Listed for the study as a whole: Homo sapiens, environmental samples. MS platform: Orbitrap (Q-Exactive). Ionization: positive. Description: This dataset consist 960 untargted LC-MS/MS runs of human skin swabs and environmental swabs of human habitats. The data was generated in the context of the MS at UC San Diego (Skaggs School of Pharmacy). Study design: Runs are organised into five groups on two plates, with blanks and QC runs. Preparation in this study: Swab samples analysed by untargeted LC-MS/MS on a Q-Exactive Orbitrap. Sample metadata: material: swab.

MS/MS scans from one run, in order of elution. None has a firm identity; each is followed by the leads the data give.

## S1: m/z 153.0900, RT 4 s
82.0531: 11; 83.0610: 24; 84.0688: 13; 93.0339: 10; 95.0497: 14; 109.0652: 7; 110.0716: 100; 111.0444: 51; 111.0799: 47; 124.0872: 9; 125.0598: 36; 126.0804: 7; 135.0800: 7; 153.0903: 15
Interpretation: Losses from the precursor: C2H4 to 125.0598, C2H2O to 111.0799. Small ions: 125.0598 C7H9O2+, 111.0444 C6H7O2+, 109.0652 C7H9O+, 95.0497 C6H7O+, 93.0339 C6H5O+, 83.0610 C4H7N2+.

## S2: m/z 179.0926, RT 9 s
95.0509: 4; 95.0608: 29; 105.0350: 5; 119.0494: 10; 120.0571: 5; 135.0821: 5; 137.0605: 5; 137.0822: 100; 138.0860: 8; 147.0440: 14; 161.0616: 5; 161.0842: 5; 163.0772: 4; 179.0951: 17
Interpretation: Losses from the precursor: C2H2O to 137.0822. Best ion formula, uncertain: C8H11N4O+. This scan alone may not settle the call.

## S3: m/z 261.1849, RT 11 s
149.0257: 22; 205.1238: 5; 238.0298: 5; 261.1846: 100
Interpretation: Best ion formula, uncertain: C17H25O2+. This scan alone may not settle the call.

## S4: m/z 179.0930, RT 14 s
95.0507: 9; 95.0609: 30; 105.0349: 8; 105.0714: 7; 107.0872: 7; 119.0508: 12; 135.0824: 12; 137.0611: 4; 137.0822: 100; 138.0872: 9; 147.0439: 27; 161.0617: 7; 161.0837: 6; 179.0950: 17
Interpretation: Losses from the precursor: C2H2O to 137.0822. Best ion formula, uncertain: C8H11N4O+. This scan alone may not settle the call.

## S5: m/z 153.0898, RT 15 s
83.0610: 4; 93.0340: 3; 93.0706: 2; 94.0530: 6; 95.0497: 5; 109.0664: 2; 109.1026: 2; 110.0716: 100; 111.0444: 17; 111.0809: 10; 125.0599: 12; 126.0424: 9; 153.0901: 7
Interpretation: Assigned ions: 125.0599 C7H9O2+, 111.0809 C7H11O+, 111.0444 C6H7O2+. Likely formula C9H12O2 ([M+H]+, ion C9H13O2+).

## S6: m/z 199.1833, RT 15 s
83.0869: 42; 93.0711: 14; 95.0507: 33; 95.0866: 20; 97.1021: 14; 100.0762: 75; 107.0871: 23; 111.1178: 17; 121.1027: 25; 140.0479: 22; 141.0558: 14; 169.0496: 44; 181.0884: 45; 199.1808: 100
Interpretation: Unknown.

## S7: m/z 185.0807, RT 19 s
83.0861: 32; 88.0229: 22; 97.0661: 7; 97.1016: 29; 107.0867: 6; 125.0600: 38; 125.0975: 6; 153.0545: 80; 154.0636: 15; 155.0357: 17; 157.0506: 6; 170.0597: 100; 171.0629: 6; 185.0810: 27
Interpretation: Losses from the precursor: CH4O to 153.0545, C2H4O2 to 125.0600. Fragments: 153.0545 C8H9O3+, 125.0600 C7H9O2+, 83.0861 C6H11+. Likely formula C9H12O4 ([M+H]+, ion C9H13O4+). Class: Phenols.

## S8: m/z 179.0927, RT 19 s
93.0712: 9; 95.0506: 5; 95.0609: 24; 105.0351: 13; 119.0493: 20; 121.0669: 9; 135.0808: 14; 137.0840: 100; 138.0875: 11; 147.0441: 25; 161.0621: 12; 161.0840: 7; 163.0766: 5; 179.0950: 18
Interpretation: Best ion formula, uncertain: C8H11N4O+. This scan alone may not settle the call.

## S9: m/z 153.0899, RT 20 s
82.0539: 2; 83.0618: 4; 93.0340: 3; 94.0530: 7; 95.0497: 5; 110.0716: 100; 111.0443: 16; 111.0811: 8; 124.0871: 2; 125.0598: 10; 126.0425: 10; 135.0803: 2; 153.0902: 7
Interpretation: Losses from the precursor: C2H4 to 125.0598. Fragments: 125.0598 C7H9O2+, 111.0811 C7H11O+, 111.0443 C6H7O2+, 95.0497 C6H7O+. Likely formula C9H12O2 ([M+H]+, ion C9H13O2+).

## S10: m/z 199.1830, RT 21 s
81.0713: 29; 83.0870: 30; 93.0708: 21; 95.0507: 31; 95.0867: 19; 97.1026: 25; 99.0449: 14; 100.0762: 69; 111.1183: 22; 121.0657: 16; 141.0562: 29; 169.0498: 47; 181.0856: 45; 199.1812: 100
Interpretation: No confident match or formula.

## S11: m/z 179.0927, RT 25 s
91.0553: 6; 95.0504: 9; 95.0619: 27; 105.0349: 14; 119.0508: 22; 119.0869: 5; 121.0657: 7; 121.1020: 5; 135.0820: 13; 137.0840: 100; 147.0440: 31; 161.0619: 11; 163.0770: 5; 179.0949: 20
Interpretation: Best ion formula, uncertain: C8H11N4O+. This scan alone may not settle the call.

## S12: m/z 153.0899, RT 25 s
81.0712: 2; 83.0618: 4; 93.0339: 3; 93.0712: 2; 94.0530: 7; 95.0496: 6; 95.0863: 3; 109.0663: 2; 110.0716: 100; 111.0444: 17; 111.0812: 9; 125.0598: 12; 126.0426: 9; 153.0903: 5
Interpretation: Losses from the precursor: C2H4 to 125.0598. Fragment formulas: 125.0598 C7H9O2+, 111.0812 C7H11O+, 111.0444 C6H7O2+. Likely formula C9H12O2 ([M+H]+, ion C9H13O2+).

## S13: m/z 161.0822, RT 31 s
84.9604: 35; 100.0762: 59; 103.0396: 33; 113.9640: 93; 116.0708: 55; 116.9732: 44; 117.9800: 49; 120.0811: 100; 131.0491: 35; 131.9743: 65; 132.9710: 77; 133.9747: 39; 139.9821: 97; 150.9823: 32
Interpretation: Composition C8H9N4+; not identified further. This scan alone may not settle the call. Some main peaks are unassigned, so the spectrum may be mixed.

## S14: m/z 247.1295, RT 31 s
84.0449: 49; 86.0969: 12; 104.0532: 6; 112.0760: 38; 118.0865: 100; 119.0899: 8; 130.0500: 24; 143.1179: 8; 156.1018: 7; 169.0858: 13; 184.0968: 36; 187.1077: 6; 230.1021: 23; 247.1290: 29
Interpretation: Losses from the precursor: NH3 to 230.1021, C5H7NO3 to 118.0865. Likely formula C10H18N2O5 ([M+H]+, ion C10H19N2O5+). Class: Carboxylic acids and derivatives. This scan alone may not settle the call.
Chance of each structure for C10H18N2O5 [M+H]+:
  gamma-glutamylvaline, CC(C)C(NC(=O)CCC(N)C(=O)O)C(=O)O, p=0.06
  2-amino-5-[[(1S)-1-carboxybutyl]amino]-5-oxopentanoic acid, CCCC(NC(=O)CCC(N)C(=O)O)C(=O)O, p=0.05
  not listed, p=0.89

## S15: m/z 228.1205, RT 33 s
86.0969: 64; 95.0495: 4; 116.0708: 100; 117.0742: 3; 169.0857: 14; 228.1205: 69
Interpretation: [M+Na]+ of C9H19NO4; a weak lead is Dexpanthenol, CC(C)(CO)C(O)C(=O)NCCCO or something close to it. Another ion of the same compound would help confirm this.

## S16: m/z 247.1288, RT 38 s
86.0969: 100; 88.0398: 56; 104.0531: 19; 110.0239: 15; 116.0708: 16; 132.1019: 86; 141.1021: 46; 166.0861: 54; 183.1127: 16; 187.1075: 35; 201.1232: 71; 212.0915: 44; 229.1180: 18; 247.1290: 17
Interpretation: Losses from the precursor: H2O to 229.1180, H2O + NH3 to 212.0915, CH2O2 to 201.1232, C2H4O2 to 187.1075. Main product ions: 201.1232 C9H17N2O3+, 132.1019 C6H14NO2+, 86.0969 C5H12N+. Likely formula C10H18N2O5 ([M+H]+, ion C10H19N2O5+). Class: Carboxylic acids and derivatives.
Chance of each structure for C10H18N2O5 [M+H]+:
  aspartylleucine, CC(C)CC(NC(=O)C(N)CC(=O)O)C(=O)O, p=0.30
  Asp-Ile, CCC(C)C(NC(=O)C(N)CC(=O)O)C(=O)O, p=0.23
  not listed, p=0.47

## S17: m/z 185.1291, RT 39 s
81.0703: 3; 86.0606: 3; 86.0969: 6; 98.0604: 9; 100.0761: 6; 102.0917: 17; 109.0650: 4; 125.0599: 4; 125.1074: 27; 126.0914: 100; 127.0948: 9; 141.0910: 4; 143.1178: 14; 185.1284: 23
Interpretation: Losses from the precursor: C2H2O to 143.1178, C2H4O2 to 125.1074. Peaks explained: 143.1178 C7H15N2O+, 126.0914 C7H12NO+, 125.1074 C7H13N2+, 102.0917 C5H12NO+. Likely formula C9H16N2O2 ([M+H]+, ion C9H17N2O2+).
Chance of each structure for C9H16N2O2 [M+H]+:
  N-[3-(2-oxopyrrolidin-1-yl)propyl]acetamide, CC(=O)NCCCN1CCCC1=O, p=0.47
  not listed, p=0.53

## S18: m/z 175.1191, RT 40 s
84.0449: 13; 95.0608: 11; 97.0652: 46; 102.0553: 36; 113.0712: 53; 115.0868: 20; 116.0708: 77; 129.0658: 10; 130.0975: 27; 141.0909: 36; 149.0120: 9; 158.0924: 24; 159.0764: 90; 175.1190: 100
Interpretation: Losses from the precursor: NH3 to 158.0924, CH3NO to 130.0975. Fragment formulas: 158.0924 C6H12N3O2+, 130.0975 C5H12N3O+, 116.0708 C5H10NO2+, 115.0868 C5H11N2O+, 113.0712 C5H9N2O+, 102.0553 C4H8NO2+. Likely formula C6H14N4O2 ([M+H]+, ion C6H15N4O2+).
Chance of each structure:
  Arginine, NC(N)=NCCCC(N)C(=O)O as [M+H]+, p=0.35
  2-amino-5-(cyanoamino)pentanoic acid, N#CNCCCC(N)C(=O)O as [M+NH4]+, p=0.04
  not listed, p=0.61

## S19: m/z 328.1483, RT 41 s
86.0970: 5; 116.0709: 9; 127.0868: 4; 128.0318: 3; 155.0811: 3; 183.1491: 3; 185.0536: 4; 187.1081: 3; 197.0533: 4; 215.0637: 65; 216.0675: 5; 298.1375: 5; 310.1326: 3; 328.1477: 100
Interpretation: Peaks explained: 298.1375 C11H21N3NaO5+, 215.0637 C6H12N2NaO5+, 116.0709 C5H10NO2+, 86.0970 C5H12N+. Best ion formula, uncertain: C12H23N3NaO6+.

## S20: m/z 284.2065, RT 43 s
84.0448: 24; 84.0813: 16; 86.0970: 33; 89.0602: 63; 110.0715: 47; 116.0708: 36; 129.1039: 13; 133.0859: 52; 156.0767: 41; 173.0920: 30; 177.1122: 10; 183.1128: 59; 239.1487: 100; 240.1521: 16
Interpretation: Losses from the precursor: C2H7N to 239.1487. Composition C12H30NO6+; not identified further. Class: Organooxygen compounds. This scan alone may not settle the call.

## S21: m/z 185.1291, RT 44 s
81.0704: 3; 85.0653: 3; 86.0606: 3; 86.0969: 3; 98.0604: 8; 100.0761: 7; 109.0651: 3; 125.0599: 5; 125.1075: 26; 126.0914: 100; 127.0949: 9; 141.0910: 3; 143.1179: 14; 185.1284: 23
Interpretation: Losses from the precursor: C2H2O to 143.1179, C2H4O2 to 125.1075. Assigned ions: 143.1179 C7H15N2O+, 126.0914 C7H12NO+, 125.1075 C7H13N2+. Likely formula C9H16N2O2 ([M+H]+, ion C9H17N2O2+).
Chance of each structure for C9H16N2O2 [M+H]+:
  N-[3-(2-oxopyrrolidin-1-yl)propyl]acetamide, CC(=O)NCCCN1CCCC1=O, p=0.47
  not listed, p=0.53

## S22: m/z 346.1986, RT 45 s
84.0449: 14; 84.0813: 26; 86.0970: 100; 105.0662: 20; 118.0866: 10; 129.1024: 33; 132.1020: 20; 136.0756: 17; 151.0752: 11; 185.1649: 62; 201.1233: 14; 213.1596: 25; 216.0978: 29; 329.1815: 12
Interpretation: Likely formula C15H27N3O6 ([M+H]+, ion C15H28N3O6+). This scan alone may not settle the call.
Chance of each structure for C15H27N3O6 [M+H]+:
  Leu-Val-Asp, CC(C)CC(N)C(=O)NC(C(=O)NC(CC(=O)O)C(=O)O)C(C)C, p=0.28
  Ile-Val-Asp, CCC(C)C(N)C(=O)NC(C(=O)NC(CC(=O)O)C(=O)O)C(C)C, p=0.07
  not listed, p=0.65

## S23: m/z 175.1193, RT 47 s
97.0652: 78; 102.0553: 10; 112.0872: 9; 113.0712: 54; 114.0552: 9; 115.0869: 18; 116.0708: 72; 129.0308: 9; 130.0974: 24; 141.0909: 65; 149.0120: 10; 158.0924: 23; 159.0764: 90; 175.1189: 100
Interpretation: Losses from the precursor: NH3 to 158.0924, CH3NO to 130.0974. Peaks explained: 116.0708 C5H10NO2+, 113.0712 C5H9N2O+. Likely formula C6H14N4O2 ([M+H]+, ion C6H15N4O2+).

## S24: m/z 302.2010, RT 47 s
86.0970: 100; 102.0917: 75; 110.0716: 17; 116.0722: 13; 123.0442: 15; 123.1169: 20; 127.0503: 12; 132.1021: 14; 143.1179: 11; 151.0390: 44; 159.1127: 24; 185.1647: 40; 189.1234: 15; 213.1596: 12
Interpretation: Small ions: 123.1169 C9H15+, 102.0917 C5H12NO+, 86.0970 C5H12N+.

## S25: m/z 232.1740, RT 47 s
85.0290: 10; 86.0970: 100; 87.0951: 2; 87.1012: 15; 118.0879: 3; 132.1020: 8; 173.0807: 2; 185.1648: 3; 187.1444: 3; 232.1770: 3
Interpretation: Likely formula C11H22N2O3 ([M+H]+, ion C11H23N2O3+). Class: Carboxylic acids and derivatives. What was isolated is the M+1 isotope of that ion.

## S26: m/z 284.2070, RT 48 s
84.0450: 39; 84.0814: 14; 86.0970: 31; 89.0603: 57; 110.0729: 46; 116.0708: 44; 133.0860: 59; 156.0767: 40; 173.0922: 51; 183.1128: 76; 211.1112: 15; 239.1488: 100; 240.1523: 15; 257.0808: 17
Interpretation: Losses from the precursor: C2H7N to 239.1488. Composition C12H30NO6+; not identified further. Class: Organooxygen compounds. This scan alone may not settle the call.

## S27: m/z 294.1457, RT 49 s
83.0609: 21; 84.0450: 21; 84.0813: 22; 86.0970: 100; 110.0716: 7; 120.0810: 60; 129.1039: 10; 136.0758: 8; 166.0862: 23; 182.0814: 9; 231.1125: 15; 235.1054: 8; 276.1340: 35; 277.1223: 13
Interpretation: Assigned ions: 120.0810 C8H10N+, 86.0970 C5H12N+. [M+H]+ of C14H19N3O4; a weak lead is Gln-Phe, NC(=O)CCC(N)C(=O)NC(Cc1ccccc1)C(=O)O or something close to it. Class: Carboxylic acids and derivatives.
Chance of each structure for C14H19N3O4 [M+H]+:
  Gln-Phe, NC(=O)CCC(N)C(=O)NC(Cc1ccccc1)C(=O)O, p=0.42
  Phe-Gln, NC(=O)CCC(NC(=O)C(N)Cc1ccccc1)C(=O)O, p=0.03
  not listed, p=0.55

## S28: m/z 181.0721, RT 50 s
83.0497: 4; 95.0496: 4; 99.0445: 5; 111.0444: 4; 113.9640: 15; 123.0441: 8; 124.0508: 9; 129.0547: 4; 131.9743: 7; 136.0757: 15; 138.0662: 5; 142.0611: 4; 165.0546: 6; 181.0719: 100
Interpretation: Losses from the precursor: HNCO to 138.0662. Main product ions: 138.0662 C6H8N3O+, 124.0508 C5H6N3O+. Likely formula C7H8N4O2 ([M+H]+, ion C7H9N4O2+).

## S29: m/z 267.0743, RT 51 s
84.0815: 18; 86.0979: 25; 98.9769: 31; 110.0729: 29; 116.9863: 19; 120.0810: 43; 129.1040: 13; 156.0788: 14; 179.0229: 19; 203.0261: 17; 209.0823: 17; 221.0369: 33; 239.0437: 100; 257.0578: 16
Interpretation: Losses from the precursor: C2H4 to 239.0437. Small ions: 120.0810 C8H10N+, 84.0815 C5H10N+.
